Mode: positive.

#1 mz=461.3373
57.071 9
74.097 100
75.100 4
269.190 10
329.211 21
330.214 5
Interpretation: Tentative composition C27H45N2O4+. Estimated probability 0.53. Retention 418 s.
Peak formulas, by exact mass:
  329.211 C21H29O3+
  269.190 C19H25O+
  74.097 C4H12N+
  57.071 C4H9+

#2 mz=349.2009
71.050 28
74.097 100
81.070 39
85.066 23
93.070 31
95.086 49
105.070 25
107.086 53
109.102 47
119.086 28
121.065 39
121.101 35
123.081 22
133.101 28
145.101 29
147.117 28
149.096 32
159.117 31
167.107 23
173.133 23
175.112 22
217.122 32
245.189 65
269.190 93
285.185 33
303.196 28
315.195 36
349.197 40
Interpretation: C20H29O5+; most likely C20H28O5 as [M+H]+. No structure assigned. Estimated probability 0.85. Retention 418 s.
Peak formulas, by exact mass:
  303.196 C19H27O3+ (loss of CH2O2)
  285.185 C19H25O2+ (loss of CH2O2 + H2O)
  269.190 C19H25O+ (loss of CH4O4)
  217.122 C14H17O2+
  175.112 C12H15O+
  167.107 C10H15O2+
  149.096 C10H13O+
  123.081 C8H11O+
  121.065 C8H9O+
  119.086 C9H11+
  109.102 C8H13+
  107.086 C8H11+
  105.070 C8H9+
  95.086 C7H11+
  93.070 C7H9+
  85.066 C5H9O+
  81.070 C6H9+
  71.050 C4H7O+

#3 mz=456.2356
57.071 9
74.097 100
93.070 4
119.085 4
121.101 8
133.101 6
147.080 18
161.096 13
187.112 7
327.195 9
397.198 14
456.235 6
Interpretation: Tentative composition C24H35NNaO6+. Another ion of the same compound would help confirm this. Estimated probability 0.77. Retention 418 s.
Peak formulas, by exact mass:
  456.235 precursor
  397.198 C22H30NaO5+ (loss of C2H5NO)
  187.112 C13H15O+
  161.096 C11H13O+
  119.085 C9H11+
  93.070 C7H9+
  74.097 C4H12N+
  57.071 C4H9+

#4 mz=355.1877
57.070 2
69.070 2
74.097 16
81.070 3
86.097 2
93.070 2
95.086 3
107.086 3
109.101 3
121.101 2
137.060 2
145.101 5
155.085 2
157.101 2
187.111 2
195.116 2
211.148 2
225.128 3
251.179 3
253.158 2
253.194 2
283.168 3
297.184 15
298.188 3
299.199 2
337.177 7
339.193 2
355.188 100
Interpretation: Precursor loses H2O to 337.177. Fragments with one fitting formula: 155.085 C12H11+, 109.101 C8H13+, 107.086 C8H11+, 95.086 C7H11+, 93.070 C7H9+, 86.097 C5H12N+, 81.070 C6H9+, 74.097 C4H12N+, 69.070 C5H9+, 57.070 C4H9+. No formula scored well. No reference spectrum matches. Retention 420 s.

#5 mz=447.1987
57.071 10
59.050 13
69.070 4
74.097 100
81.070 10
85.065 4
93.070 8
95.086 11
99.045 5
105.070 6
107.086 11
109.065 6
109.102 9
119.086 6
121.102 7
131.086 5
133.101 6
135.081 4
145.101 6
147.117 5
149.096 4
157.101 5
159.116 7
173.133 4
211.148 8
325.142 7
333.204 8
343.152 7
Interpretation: Tentative composition C22H32NaO8+. Another ion of the same compound would help confirm this. Much of the strong signal is not assigned to this ion. Retention 422 s.

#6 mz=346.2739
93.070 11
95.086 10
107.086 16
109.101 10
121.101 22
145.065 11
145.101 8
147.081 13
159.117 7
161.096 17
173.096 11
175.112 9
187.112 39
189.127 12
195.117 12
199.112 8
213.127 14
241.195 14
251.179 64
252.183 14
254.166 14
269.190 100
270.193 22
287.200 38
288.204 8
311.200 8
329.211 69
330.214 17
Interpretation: Tentative composition C22H36NO2+. Estimated probability 0.87. Retention 425 s.
Peak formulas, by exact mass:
  287.200 C19H27O2+ (loss of C3H9N)
  269.190 C19H25O+ (loss of C3H11NO)
  251.179 C19H23+ (loss of C3H13NO2)
  241.195 C18H25+
  189.127 C13H17O+
  187.112 C13H15O+
  175.112 C12H15O+
  173.096 C12H13O+
  161.096 C11H13O+
  145.065 C10H9O+
  109.101 C8H13+
  107.086 C8H11+
  95.086 C7H11+
  93.070 C7H9+

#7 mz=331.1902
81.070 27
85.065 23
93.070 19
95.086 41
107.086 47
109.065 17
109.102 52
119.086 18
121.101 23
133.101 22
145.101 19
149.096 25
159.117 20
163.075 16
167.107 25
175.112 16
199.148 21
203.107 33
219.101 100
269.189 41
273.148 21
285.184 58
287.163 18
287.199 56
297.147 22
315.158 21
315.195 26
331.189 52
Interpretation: Precursor loses CH2O2 to 285.184, C5H8O4 to 199.148. Fragments with one fitting formula: 149.096 C10H13O+, 119.086 C9H11+, 109.102 C8H13+, 109.065 C7H9O+, 107.086 C8H11+, 95.086 C7H11+, 93.070 C7H9+, 85.065 C5H9O+, 81.070 C6H9+. No formula scored well. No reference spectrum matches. Retention 426 s.

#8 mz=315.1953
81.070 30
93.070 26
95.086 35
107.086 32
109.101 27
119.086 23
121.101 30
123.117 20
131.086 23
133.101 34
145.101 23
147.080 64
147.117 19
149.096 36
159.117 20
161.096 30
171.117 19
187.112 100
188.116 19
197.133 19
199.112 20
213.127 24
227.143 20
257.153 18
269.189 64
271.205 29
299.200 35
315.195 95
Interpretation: Tentatively CC(C)c1ccc2c(c1)C(=O)CC1C(C)(C(=O)O)CCCC21C or a related isomer (C20H26O3, [M+H]+). Likely class: Prenol lipids. Estimated probability 0.67. Retention 432 s.
Peak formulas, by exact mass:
  315.195 precursor
  269.189 C19H25O+ (loss of CH2O2)
  227.143 C16H19O+ (loss of C4H8O2)
  213.127 C15H17O+
  199.112 C14H15O+
  197.133 C15H17+
  187.112 C13H15O+
  161.096 C11H13O+
  149.096 C10H13O+
  119.086 C9H11+
  109.101 C8H13+
  107.086 C8H11+
  95.086 C7H11+
  93.070 C7H9+
  81.070 C6H9+
Candidates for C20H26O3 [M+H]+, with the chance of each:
  CC(C)c1ccc2c(c1)C(=O)CC1C(C)(C(=O)O)CCCC21C: 9%
  12-Oxograndiflorenic acid, C=C1CC23CCC4C(C)(C(=O)O)CCCC4(C)C2=CC(=O)C1C3: 8%
  CC(C)c1ccc2c(c1)C(=O)CC1C(C)(OC=O)CCCC21C: 4%
  other: 79%

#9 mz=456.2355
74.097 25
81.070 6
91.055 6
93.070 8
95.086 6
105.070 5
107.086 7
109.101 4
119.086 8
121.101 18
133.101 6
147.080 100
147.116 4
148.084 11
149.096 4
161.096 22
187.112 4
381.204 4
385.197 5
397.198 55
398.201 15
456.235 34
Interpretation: Tentative formulas, best first: C19H39NO9P+ (84% of fragment height); C24H35NNaO6+ (84% of fragment height). The first would be C19H38NO9P as [M+H]+. If C19H39NO9P+: peaks explained: 397.198 C17H34O8P+, 381.204 C17H34O7P+, 187.112 C13H15O+, 161.096 C11H13O+, 149.096 C10H13O+, 119.086 C9H11+, 109.101 C8H13+, 107.086 C8H11+, 105.070 C8H9+, 95.086 C7H11+, 93.070 C7H9+, 91.055 C7H7+, 81.070 C6H9+, 74.097 C4H12N+. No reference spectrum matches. Retention 432 s.

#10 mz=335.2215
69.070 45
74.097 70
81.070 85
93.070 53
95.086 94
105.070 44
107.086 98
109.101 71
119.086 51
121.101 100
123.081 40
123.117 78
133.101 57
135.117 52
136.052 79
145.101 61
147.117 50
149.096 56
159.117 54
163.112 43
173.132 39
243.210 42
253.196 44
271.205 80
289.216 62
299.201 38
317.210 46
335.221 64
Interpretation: C20H31O4+; most likely C20H30O4 as [M+H]+. No structure assigned. Estimated probability 0.85. Retention 432 s.
Peak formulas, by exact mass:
  335.221 precursor
  299.201 C20H27O2+ (loss of 2 H2O)
  289.216 C19H29O2+ (loss of CH2O2)
  271.205 C19H27O+ (loss of CH2O2 + H2O)
  253.196 C19H25+ (loss of CH6O4)
  243.210 C18H27+ (loss of C2H4O4)
  163.112 C11H15O+
  149.096 C10H13O+
  136.052 C8H8O2+•
  123.081 C8H11O+
  119.086 C9H11+
  109.101 C8H13+
  107.086 C8H11+
  105.070 C8H9+
  95.086 C7H11+
  93.070 C7H9+
  81.070 C6H9+
  69.070 C5H9+

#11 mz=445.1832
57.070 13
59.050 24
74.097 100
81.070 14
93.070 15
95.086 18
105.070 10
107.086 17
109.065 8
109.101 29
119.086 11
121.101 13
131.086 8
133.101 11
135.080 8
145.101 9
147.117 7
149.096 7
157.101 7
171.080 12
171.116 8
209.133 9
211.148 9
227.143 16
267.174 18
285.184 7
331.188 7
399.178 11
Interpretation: C22H30NaO8+; most likely C22H30O8 as [M+Na]+. No structure assigned. Estimated probability 0.77. Retention 433 s.
Peak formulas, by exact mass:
  399.178 C21H28NaO6+ (loss of CH2O2)
  331.188 C18H28NaO4+
  285.184 C19H25O2+
  227.143 C16H19O+
  211.148 C16H19+
  209.133 C16H17+
  171.080 C12H11O+
  149.096 C10H13O+
  135.080 C9H11O+
  119.086 C9H11+
  109.101 C8H13+
  109.065 C7H9O+
  107.086 C8H11+
  105.070 C8H9+
  95.086 C7H11+
  93.070 C7H9+
  81.070 C6H9+
  59.050 C3H7O+
  57.070 C4H9+

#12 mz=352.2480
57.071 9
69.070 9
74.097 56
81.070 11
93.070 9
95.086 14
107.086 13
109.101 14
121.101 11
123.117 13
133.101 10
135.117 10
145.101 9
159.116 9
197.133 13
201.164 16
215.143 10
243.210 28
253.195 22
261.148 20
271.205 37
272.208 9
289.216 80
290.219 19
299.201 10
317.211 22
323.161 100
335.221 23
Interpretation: Composition C20H34NO4+; not identified further. Estimated probability 1.00. Retention 434 s.
Peak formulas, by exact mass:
  317.211 C20H29O3+ (loss of H2O + NH3)
  299.201 C20H27O2+ (loss of 2 H2O + NH3)
  289.216 C19H29O2+ (loss of CH5NO2)
  271.205 C19H27O+ (loss of CH7NO3)
  253.195 C19H25+ (loss of CH9NO4)
  243.210 C18H27+
  201.164 C15H21+
  109.101 C8H13+
  107.086 C8H11+
  95.086 C7H11+
  93.070 C7H9+
  81.070 C6H9+
  69.070 C5H9+
  57.071 C4H9+

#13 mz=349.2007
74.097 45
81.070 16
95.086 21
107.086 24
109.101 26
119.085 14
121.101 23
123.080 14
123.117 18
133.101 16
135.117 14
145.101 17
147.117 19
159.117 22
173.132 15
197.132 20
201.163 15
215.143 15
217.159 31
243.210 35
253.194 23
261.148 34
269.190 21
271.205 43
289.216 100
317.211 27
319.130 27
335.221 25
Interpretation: C20H29O5+; most likely C20H28O5 as [M+H]+. No structure assigned. Estimated probability 0.85. Retention 435 s.
Peak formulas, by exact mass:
  271.205 C19H27O+ (loss of CH2O4)
  269.190 C19H25O+ (loss of CH4O4)
  261.148 C16H21O3+ (loss of C4H8O2)
  243.210 C18H27+
  217.159 C15H21O+
  215.143 C15H19O+
  197.132 C15H17+
  123.080 C8H11O+
  119.085 C9H11+
  109.101 C8H13+
  107.086 C8H11+
  95.086 C7H11+
  81.070 C6H9+

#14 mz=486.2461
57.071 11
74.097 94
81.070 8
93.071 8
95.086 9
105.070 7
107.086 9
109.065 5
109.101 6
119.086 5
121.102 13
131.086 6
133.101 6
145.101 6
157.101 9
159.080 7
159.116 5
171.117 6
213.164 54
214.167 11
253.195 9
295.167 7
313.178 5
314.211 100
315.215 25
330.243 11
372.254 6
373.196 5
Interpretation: Fragments with one fitting formula: 159.080 C11H11O+, 119.086 C9H11+, 109.101 C8H13+, 107.086 C8H11+, 105.070 C8H9+, 95.086 C7H11+, 81.070 C6H9+, 74.097 C4H12N+. Tentative formulas, best first: C25H37NNaO7+ (84% of fragment height). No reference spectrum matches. Retention 435 s.

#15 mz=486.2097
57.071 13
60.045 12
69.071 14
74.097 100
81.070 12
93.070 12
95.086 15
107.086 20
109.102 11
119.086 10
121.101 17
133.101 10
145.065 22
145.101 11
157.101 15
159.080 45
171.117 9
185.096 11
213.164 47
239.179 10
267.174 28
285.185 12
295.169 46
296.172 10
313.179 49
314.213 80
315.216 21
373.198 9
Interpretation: Tentative composition C24H33NNaO8+. Another ion of the same compound would help confirm this. Estimated probability 0.75. Retention 437 s.
Peak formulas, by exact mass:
  373.198 C20H30NaO5+
  313.179 C20H25O3+
  295.169 C20H23O2+
  285.185 C19H25O2+
  267.174 C19H23O+
  239.179 C18H23+
  213.164 C16H21+
  185.096 C13H13O+
  159.080 C11H11O+
  145.065 C10H9O+
  119.086 C9H11+
  109.102 C8H13+
  107.086 C8H11+
  95.086 C7H11+
  93.070 C7H9+
  81.070 C6H9+
  74.097 C4H12N+
  69.071 C5H9+
  60.045 C2H6NO+
  57.071 C4H9+

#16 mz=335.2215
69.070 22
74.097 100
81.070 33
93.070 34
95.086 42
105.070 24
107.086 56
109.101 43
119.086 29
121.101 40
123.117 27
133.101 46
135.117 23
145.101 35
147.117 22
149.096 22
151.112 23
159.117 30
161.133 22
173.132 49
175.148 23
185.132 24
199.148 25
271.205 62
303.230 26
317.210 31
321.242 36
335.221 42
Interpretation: C20H31O4+; most likely C20H30O4 as [M+H]+. No structure assigned. This scan alone may not settle the call. Estimated probability 0.78. Retention 443 s.
Peak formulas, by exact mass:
  335.221 precursor
  271.205 C19H27O+ (loss of CH2O2 + H2O)
  199.148 C15H19+
  185.132 C14H17+
  175.148 C13H19+
  161.133 C12H17+
  151.112 C10H15O+
  149.096 C10H13O+
  119.086 C9H11+
  109.101 C8H13+
  107.086 C8H11+
  105.070 C8H9+
  95.086 C7H11+
  93.070 C7H9+
  81.070 C6H9+
  69.070 C5H9+

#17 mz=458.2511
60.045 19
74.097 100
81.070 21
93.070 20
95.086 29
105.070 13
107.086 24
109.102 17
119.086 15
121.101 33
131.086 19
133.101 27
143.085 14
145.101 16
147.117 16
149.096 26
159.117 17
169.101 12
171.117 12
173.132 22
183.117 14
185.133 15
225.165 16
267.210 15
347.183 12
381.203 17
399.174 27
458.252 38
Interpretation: Tentative composition C24H37NNaO6+. Another ion of the same compound would help confirm this. Estimated probability 0.82. Retention 446 s.
Peak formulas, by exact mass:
  458.252 precursor
  347.183 C18H28NaO5+
  267.210 C20H27+
  225.165 C17H21+
  185.133 C14H17+
  183.117 C14H15+
  169.101 C13H13+
  149.096 C10H13O+
  143.085 C11H11+
  119.086 C9H11+
  109.102 C8H13+
  107.086 C8H11+
  105.070 C8H9+
  95.086 C7H11+
  93.070 C7H9+
  81.070 C6H9+
  74.097 C4H12N+
  60.045 C2H6NO+

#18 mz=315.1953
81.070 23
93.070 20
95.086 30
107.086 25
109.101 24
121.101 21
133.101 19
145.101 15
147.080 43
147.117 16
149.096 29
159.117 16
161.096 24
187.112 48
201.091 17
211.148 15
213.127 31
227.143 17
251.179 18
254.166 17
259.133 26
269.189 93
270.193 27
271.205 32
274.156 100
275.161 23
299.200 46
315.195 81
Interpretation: C20H27O3+; most likely C20H26O3 as [M+H]+. No structure assigned. Likely class: Prenol lipids. Estimated probability 0.79. Retention 447 s.
Peak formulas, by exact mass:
  315.195 precursor
  274.156 C17H22O3+•
  269.189 C19H25O+ (loss of CH2O2)
  259.133 C16H19O3+ (loss of C4H8)
  254.166 C18H22O+•
  251.179 C19H23+ (loss of CH2O2 + H2O)
  227.143 C16H19O+ (loss of C4H8O2)
  213.127 C15H17O+
  211.148 C16H19+
  201.091 C13H13O2+
  187.112 C13H15O+
  161.096 C11H13O+
  149.096 C10H13O+
  109.101 C8H13+
  107.086 C8H11+
  95.086 C7H11+
  93.070 C7H9+
  81.070 C6H9+

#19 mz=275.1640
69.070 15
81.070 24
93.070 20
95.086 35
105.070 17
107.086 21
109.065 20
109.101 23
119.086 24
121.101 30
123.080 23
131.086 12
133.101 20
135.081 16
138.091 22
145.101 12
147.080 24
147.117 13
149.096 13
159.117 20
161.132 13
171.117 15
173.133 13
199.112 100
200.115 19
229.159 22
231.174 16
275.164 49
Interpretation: Tentatively Podocarpic acid, CC1(C(=O)O)CCCC2(C)c3cc(O)ccc3CCC12 (C17H22O3, [M+H]+). Estimated probability 0.65. Retention 455 s.
Peak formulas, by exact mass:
  275.164 precursor
  231.174 C16H23O+ (loss of CO2)
  229.159 C16H21O+ (loss of CH2O2)
  199.112 C14H15O+ (loss of C3H8O2)
  161.132 C12H17+
  149.096 C10H13O+
  135.081 C9H11O+
  123.080 C8H11O+
  119.086 C9H11+
  109.101 C8H13+
  109.065 C7H9O+
  107.086 C8H11+
  105.070 C8H9+
  95.086 C7H11+
  93.070 C7H9+
  81.070 C6H9+
  69.070 C5H9+
Candidates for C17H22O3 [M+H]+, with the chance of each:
  Podocarpic acid, CC1(C(=O)O)CCCC2(C)c3cc(O)ccc3CCC12: 65%
  C=C1CCCC2(C)Cc3occ(C)c3C(OC(C)=O)C12: 6%
  13-Hydroxy-8,11,13-podocarpatrien-18-oic acid, CC1(C(=O)O)CCCC2(C)c3ccc(O)cc3CCC12: 6%
  other: 23%

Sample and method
Source given for the study: environmental samples
Mass spectrometer: Q Exactive HF
Preparation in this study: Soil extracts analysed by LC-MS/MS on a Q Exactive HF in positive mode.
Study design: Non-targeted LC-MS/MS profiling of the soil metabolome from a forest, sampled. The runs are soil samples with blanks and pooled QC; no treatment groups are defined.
Setting: forest
Method: positive mode LC-MS/MS, Q Exactive HF
Material: forest soil
Title: Tuebingen Forest Soil Meta-Metabolome
